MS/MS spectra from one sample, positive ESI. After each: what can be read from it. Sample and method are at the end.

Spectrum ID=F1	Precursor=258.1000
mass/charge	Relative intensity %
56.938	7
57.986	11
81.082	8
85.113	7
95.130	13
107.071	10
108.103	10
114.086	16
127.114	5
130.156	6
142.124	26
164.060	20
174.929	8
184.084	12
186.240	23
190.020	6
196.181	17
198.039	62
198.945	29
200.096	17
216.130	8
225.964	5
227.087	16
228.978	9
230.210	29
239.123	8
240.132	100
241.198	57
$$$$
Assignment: Small ions: 142.124 C8H16NO+, 107.071 C4H11O3+. No formula scored well. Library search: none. tR 1999 s.

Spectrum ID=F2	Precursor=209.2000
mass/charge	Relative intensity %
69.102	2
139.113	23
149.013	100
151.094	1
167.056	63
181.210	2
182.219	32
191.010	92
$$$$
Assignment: Best ion formula, uncertain: C13H25N2+. This scan alone may not settle the call. Some main peaks are unassigned, so the spectrum may be mixed. tR 2015 s.

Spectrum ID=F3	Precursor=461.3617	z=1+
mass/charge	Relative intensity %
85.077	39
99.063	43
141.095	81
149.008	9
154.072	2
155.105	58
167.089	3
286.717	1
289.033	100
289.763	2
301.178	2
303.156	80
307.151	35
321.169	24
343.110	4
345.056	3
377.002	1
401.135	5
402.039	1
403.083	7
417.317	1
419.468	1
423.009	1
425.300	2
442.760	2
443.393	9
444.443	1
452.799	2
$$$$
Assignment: Best ion formula, uncertain: C29H49O4+. This ion alone may not settle the call. Some main peaks are unassigned, so the spectrum may be mixed. tR 2018 s.

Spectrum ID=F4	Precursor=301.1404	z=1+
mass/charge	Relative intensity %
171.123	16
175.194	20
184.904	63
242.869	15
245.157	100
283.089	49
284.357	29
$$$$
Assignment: Composition C16H22NaO4+; not identified further. This ion alone may not settle the call. tR 2034 s.

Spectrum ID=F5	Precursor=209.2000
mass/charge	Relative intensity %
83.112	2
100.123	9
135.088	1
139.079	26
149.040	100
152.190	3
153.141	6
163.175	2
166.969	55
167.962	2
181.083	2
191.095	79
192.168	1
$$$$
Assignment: Likely siloxane background ion. This scan alone may not settle the call. tR 2035 s.

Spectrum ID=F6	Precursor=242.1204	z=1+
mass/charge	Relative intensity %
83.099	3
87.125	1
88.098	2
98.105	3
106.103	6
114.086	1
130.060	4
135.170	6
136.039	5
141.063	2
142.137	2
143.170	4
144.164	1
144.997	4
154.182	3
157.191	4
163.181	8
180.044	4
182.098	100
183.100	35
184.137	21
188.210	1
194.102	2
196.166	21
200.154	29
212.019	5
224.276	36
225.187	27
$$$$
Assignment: Best ion formula, uncertain: C12H20NO2S+. This scan alone may not settle the call. Some main peaks are unassigned, so the spectrum may be mixed. tR 2040 s.

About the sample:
Instrument: LTQ Velos ETD
Sample metadata: run type: blank; method: LC-MS/MS lipidomics, positive mode
Project: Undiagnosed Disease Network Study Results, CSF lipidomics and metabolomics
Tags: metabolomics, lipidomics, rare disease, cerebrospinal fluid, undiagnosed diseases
